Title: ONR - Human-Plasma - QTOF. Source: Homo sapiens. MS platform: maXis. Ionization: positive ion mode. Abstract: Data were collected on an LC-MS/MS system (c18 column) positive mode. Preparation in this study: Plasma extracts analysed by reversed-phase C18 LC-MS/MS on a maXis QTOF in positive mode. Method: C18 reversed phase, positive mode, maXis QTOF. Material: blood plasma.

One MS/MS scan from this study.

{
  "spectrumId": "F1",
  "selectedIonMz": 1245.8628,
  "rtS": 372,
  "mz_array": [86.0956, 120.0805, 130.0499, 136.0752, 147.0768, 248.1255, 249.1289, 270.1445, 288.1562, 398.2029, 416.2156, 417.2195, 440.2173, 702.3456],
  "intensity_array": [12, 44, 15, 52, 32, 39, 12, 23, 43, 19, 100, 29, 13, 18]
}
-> Low-mass fragments fit 147.0768 C5H11N2O3+, 130.0499 C5H8NO3+, 120.0805 C8H10N+. Often a marker: 120.0805 (phenylalanine immonium); isomers are possible.
